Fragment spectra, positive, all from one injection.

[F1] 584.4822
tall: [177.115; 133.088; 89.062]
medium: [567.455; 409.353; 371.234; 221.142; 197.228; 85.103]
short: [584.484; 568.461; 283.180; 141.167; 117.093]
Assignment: Losses from the precursor: NH3 to 567.455. Small ions: 85.103 C6H13+. Retention 471 s.

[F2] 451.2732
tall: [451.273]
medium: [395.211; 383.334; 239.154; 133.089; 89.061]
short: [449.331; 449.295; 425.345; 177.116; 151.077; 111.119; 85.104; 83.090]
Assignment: Losses from the precursor: C4H8 to 395.211. Small ions: 111.119 C8H15+, 89.061 C4H9O2+. Possible markers: 89.061 (polyethylene glycol unit). Retention 474 s.

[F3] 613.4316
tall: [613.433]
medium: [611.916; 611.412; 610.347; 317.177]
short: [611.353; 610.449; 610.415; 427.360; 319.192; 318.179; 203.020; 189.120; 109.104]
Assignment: The ion is C32H62NaO9+. Another ion of the same compound would help confirm this. Retention 514 s.

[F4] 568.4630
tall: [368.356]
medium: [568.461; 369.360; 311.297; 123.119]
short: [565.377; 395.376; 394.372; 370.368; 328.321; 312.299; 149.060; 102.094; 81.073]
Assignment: Ion C33H62NO6+, likely [M+H]+ of C33H61NO6; structure open. Retention 523 s.
Possible structures for C33H61NO6 [M+H]+ (probability): 0.22 CCCCCCCCCCCCCCCCCC(=O)OCCN1C(C)(C)CC(OC(=O)CCC(=O)O)CC1(C)C (in silico) | 0.78 other
Peak assignments: 123.119 = C9H15+ | 311.297 = C20H39O2+ | 368.356 = C23H46NO2+ | 370.368 = C23H48NO2+ loss of C10H14O4 | 394.372 = C25H48NO2+ loss of C8H14O4 | 568.461 = C33H62NO6+ precursor

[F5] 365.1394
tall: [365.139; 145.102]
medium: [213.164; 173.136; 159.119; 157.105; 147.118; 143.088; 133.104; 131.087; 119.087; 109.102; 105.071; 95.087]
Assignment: Ion formula probably C22H21O5+. Retention 526 s.
Peak assignments: 95.087 = C7H11+ | 105.071 = C8H9+ | 109.102 = C8H13+ | 119.087 = C9H11+ | 131.087 = C10H11+ | 143.088 = C11H11+ | 145.102 = C11H13+ | 147.118 = C11H15+ | 159.119 = C12H15+ | 365.139 = C22H21O5+ precursor

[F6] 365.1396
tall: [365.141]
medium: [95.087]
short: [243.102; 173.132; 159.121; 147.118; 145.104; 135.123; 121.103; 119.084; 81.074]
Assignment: Ion formula probably C22H21O5+. Retention 529 s.

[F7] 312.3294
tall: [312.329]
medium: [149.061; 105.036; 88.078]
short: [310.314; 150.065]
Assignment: Ion formula probably C20H42NO+. This scan alone may not settle the call. Retention 533 s.

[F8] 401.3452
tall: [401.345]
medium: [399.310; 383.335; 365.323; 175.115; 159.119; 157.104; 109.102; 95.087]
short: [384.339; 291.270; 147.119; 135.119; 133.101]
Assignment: [M+H]+ of C27H44O2; a weak lead is 7-Oxocholesterol, CC(C)CCCC(C)C1CCC2C3C(=O)C=C4CC(O)CCC4(C)C3CCC12C or something close to it. This scan alone may not settle the call. Retention 538 s.
Possible structures for C27H44O2 [M+H]+ (probability): 0.45 7-Oxocholesterol, CC(C)CCCC(C)C1CCC2C3C(=O)C=C4CC(O)CCC4(C)C3CCC12C | 0.07 CC(C)CCCC(C)C1CCC2C3C(=O)C=C4CCCC(O)C4(C)C3CCC12C | 0.07 CC(C)CCCC(C)C1CCC2C3CCC45OC4C(=O)CCC5(C)C3CCC12C | 0.03 Colestolone, CC(C)CCCC(C)C1CC(=O)C2=C3CCC4CC(O)CCC4(C)C3CCC21C | 0.38 other
Peak assignments: 95.087 = C7H11+ | 109.102 = C8H13+ | 133.101 = C10H13+ | 135.119 = C10H15+ | 147.119 = C11H15+ | 159.119 = C12H15+ | 291.270 = C20H35O+ loss of C7H10O | 365.323 = C27H41+ loss of 2 H2O | 383.335 = C27H43O+ loss of H2O | 401.345 = C27H45O2+ precursor

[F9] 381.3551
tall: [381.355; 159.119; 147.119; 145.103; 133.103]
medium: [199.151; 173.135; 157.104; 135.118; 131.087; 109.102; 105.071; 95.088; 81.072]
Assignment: Ion C28H45+, likely [M+H-2H2O]+ of C28H48O2; structure open. Retention 539 s.
Peak assignments: 105.071 = C8H9+ | 109.102 = C8H13+ | 131.087 = C10H11+ | 133.103 = C10H13+ | 135.118 = C10H15+ | 145.103 = C11H13+ | 147.119 = C11H15+ | 159.119 = C12H15+ | 199.151 = C15H19+ loss of C13H26 | 381.355 = C28H45+ precursor

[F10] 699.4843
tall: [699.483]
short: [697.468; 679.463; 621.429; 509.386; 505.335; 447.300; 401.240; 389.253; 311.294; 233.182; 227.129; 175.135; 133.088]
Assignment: Ion formula probably C38H69NO8P+. The selected precursor is its M+1 isotope peak. Retention 546 s.

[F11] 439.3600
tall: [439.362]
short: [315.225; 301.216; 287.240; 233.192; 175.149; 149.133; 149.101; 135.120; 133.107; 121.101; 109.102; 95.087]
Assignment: Ion C30H47O2+, likely [M+H]+ of C30H46O2; structure open. This scan alone may not settle the call. Retention 549 s.
Possible structures for C30H46O2 [M+H]+ (probability): 0.05 CC1CCC2(C)CCC3(C)C(=CC(=O)C4C5(C)CCC(=O)C(C)(C)C5CCC43C)C2C1C | 0.05 CC1(CO)CCC2(C)CCC3(C)C(=CC(=O)C4C5(C)CC=CC(C)(C)C5CCC43C)C2C1 | 0.03 Olean-12-ene-3,11-dione, CC1(C)CCC2(C)CCC3(C)C(=CC(=O)C4C5(C)CCC(=O)C(C)(C)C5CCC43C)C2C1 | 0.87 other
Peak assignments: 95.087 = C7H11+ | 109.102 = C8H13+ | 121.101 = C9H13+ | 149.133 = C11H17+ | 175.149 = C13H19+ | 233.192 = C16H25O+ | 287.240 = C20H31O+ loss of C10H16O | 301.216 = C20H29O2+ loss of C10H18 | 439.362 = C30H47O2+ precursor

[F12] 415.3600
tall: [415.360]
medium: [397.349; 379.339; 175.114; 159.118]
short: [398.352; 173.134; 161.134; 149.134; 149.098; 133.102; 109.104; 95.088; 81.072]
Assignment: Ion C28H47O2+, likely [M+H]+ of C28H46O2; structure open. This scan alone may not settle the call. Retention 550 s.
Possible structures for C28H46O2 [M+H]+ (probability): 0.21 CC(C)C(C)CCC(C)C1CCC2C3C(C=O)=C4CC(O)CCC4(C)C3CCC12C | 0.20 C=C1C(=CC=C2CCCC3(C)C2CCC3C(C)CCC(C)C(C)C)CC(O)CC1O | 0.05 CCC(CCCC1CCC2C3C(=O)C=C4CC(O)CCC4(C)C3CCC12C)C(C)C | 0.04 CC(CCCC(C)(C)C)C1CCC2C3C(=O)C=C4CC(O)CCC4(C)C3CCC12C | 0.03 7-Ketocampesterol, CC(C)C(C)CCC(C)C1CCC2C3C(=O)C=C4CC(O)CCC4(C)C3CCC12C | 0.47 other
Peak assignments: 133.102 = C10H13+ | 149.098 = C10H13O+ | 149.134 = C11H17+ | 159.118 = C12H15+ | 161.134 = C12H17+ | 173.134 = C13H17+ | 379.339 = C28H43+ loss of 2 H2O | 397.349 = C28H45O+ loss of H2O | 415.360 = C28H47O2+ precursor

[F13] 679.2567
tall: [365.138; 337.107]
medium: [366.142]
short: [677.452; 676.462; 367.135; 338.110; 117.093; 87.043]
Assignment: Candidate ion formulas, none certain: C33H43O15+ 0.27; C31H44NaO15+ 0.11. Retention 551 s.

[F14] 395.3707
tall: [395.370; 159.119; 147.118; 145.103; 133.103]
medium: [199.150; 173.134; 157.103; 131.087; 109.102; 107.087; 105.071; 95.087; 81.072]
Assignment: Ion formula probably C29H47+. Likely class: Steroids and steroid derivatives. Retention 556 s.
Possible structures (probability): 0.19 Ikshusterol, CCC(CCC(C)C1CCC2C3C(O)C=C4CC(O)CCC4(C)C3CCC12C)C(C)C as [M+H-2H2O]+ | 0.04 Stigmast-4-ene-3,6-diol, CCC(CCC(C)C1CCC2C3CC(O)C4=CC(O)CCC4(C)C3CCC12C)C(C)C as [M+H-2H2O]+ | 0.04 CCC(CCC(C)C1CCC2C3C=CC4=CC=CCC4(C)C3CCC12C)C(C)C as [M+H]+ | 0.73 other
Peak assignments: 95.087 = C7H11+ | 105.071 = C8H9+ | 107.087 = C8H11+ | 109.102 = C8H13+ | 131.087 = C10H11+ | 133.103 = C10H13+ | 145.103 = C11H13+ | 147.118 = C11H15+ | 157.103 = C12H13+ | 159.119 = C12H15+ | 173.134 = C13H17+ | 199.150 = C15H19+ loss of C14H28 | 395.370 = C29H47+ precursor

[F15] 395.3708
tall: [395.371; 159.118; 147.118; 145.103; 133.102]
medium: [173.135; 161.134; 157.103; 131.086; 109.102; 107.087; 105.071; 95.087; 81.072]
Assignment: Ion formula probably C29H47+. Likely class: Steroids and steroid derivatives. Retention 557 s.
Possible structures (probability): 0.19 Ikshusterol, CCC(CCC(C)C1CCC2C3C(O)C=C4CC(O)CCC4(C)C3CCC12C)C(C)C as [M+H-2H2O]+ | 0.04 Stigmast-4-ene-3,6-diol, CCC(CCC(C)C1CCC2C3CC(O)C4=CC(O)CCC4(C)C3CCC12C)C(C)C as [M+H-2H2O]+ | 0.04 CCC(CCC(C)C1CCC2C3C=CC4=CC=CCC4(C)C3CCC12C)C(C)C as [M+H]+ | 0.73 other
Peak assignments: 81.072 = C6H9+ | 95.087 = C7H11+ | 105.071 = C8H9+ | 107.087 = C8H11+ | 109.102 = C8H13+ | 131.086 = C10H11+ | 133.102 = C10H13+ | 145.103 = C11H13+ | 147.118 = C11H15+ | 157.103 = C12H13+ | 159.118 = C12H15+ | 161.134 = C12H17+ | 173.135 = C13H17+ | 395.371 = C29H47+ precursor

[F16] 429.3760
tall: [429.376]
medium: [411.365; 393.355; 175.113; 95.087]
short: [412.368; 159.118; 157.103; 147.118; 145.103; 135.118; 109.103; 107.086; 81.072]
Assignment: [M+H]+ of C29H48O2; a weak lead is CCC(CCC(C)C1CCC2C3C(=O)C=C4CC(O)CCC4(C)C3CCC12C)C(C)C or something close to it. Likely class: Steroids and steroid derivatives. Retention 565 s.
Possible structures for C29H48O2 [M+H]+ (probability): 0.24 CCC(CCC(C)C1CCC2C3C(=O)C=C4CC(O)CCC4(C)C3CCC12C)C(C)C | 0.10 6alpha-hydroxystigmast-4-en-3-one, CCC(CCC(C)C1CCC2C3CC(O)C4=CC(=O)CCC4(C)C3CCC12C)C(C)C | 0.05 CCC(CCC(C)C1CCC2C3C(C=O)=C4CC(O)CCC4(C)C3CCC12C)C(C)C | 0.61 other
Peak assignments: 95.087 = C7H11+ | 107.086 = C8H11+ | 109.103 = C8H13+ | 135.118 = C10H15+ | 145.103 = C11H13+ | 147.118 = C11H15+ | 157.103 = C12H13+ | 159.118 = C12H15+ | 175.113 = C12H15O+ | 393.355 = C29H45+ loss of 2 H2O | 411.365 = C29H47O+ loss of H2O | 429.376 = C29H49O2+ precursor

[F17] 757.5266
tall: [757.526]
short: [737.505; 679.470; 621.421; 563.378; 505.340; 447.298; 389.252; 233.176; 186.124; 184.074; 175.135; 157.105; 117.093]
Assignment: Ion formula probably C42H75N2NaO6P+. Another ion of the same compound would help confirm this. Retention 566 s.
Peak assignments: 117.093 = C6H13O2+ | 186.124 = C11H17NNa+ | 757.526 = C42H75N2NaO6P+ precursor

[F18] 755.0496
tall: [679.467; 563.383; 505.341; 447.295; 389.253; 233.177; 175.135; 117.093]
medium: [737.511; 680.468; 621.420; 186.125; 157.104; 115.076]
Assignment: Small ions: 117.093 C6H13O2+. Retention 568 s.

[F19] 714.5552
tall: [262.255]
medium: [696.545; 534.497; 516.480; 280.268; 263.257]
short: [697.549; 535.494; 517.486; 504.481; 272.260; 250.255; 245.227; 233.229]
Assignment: A weak lead: HexCer 34:2;O3, C40H75NO9, [M+H]+. Retention 571 s.
Peak assignments: 233.229 = C17H29+ | 245.227 = C18H29+ | 250.255 = C17H32N+ | 262.255 = C18H32N+ | 272.260 = C16H34NO2+ | 504.481 = C33H62NO2+ | 516.480 = C34H62NO2+ loss of C6H14O7 | 535.494 = C38H63O+ loss of C2H13NO8 | 696.545 = C40H74NO8+ loss of H2O

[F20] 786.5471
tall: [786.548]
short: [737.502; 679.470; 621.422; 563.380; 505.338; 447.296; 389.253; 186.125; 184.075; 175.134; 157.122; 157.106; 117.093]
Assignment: Ion formula probably C44H78NNaO7P+. Another ion of the same compound would help confirm this. Retention 579 s.

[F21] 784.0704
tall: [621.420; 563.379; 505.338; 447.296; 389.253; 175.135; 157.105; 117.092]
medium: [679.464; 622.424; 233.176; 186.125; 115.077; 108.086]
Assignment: Small ions: 115.077 C6H11O2+. Retention 579 s.

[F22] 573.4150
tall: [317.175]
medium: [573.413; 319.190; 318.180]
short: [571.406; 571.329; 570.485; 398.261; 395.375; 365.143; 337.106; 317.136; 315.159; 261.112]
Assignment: Ion C33H58NaO6+, likely [M+Na]+ of C33H58O6; structure open. Retention 581 s.
Peak assignments: 317.136 = C16H22NaO5+ | 317.175 = C17H26NaO4+ | 573.413 = C33H58NaO6+ precursor

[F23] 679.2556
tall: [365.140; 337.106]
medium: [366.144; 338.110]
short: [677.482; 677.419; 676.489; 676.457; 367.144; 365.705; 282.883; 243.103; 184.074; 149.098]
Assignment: Candidate ion formulas, none certain: C33H43O15+ 0.21; C40H39O10+ 0.08. Retention 583 s.

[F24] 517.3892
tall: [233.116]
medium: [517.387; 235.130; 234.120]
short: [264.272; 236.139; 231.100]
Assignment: Ion C30H54NaO5+, likely [M+Na]+ of C30H54O5; structure open. This scan alone may not settle the call. Retention 587 s.
Peak assignments: 231.100 = C12H16NaO3+ | 235.130 = C12H20NaO3+ | 517.387 = C30H54NaO5+ precursor

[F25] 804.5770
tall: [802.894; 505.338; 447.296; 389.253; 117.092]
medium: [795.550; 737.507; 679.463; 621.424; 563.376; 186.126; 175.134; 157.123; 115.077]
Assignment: Small ions: 115.077 C6H11O2+. Retention 594 s.

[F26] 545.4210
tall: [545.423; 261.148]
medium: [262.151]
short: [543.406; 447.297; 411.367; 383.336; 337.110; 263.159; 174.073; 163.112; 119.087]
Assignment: Ion C32H58NaO5+, likely [M+Na]+ of C32H58O5; structure open. Retention 595 s.
Possible structures for C32H58O5 [M+Na]+ (probability): 0.04 CCCCCCCCCCCCCCCCCC(=O)OC1CCC(C)C23OC(C)C(CC(O)C12C)C3O (in silico) | 0.03 CCCCCCCCCCCCCCCCCC(=O)OC1CCC(O)C2CC(=O)OC(C)CCCCC12 (in silico) | 0.03 CCCCCCCCCCCCCCCCCOC1OC2OC3(C)CCC4C(C)CCC(C1C)C24OO3 (in silico) | 0.90 other

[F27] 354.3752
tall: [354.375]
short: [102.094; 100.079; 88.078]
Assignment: The ion is C23H48NO+. This scan alone may not settle the call. Retention 603 s.

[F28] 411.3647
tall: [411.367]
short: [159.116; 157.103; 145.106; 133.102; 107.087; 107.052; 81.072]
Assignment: The ion is C29H47O+. This scan alone may not settle the call. Retention 611 s.

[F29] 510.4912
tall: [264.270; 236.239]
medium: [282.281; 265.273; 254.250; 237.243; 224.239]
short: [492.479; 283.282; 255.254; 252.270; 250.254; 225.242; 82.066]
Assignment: A weak lead: Cer 32:1;O2, C32H63NO3, [M+H]+. Retention 616 s.
Peak assignments: 224.239 = C15H30N+ | 236.239 = C16H30N+ | 252.270 = C17H34N+ | 254.250 = C16H32NO+ | 264.270 = C18H34N+ | 282.281 = C18H36NO+

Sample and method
Species: Homo sapiens
Mass spectrometer: maXis
Preparation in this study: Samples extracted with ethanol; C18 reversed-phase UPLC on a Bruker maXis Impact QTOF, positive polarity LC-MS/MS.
Method: C18 RP-UPLC maXis Impact positive mode
Material: feces
Clinical group: healthy late preterm infant
Tags: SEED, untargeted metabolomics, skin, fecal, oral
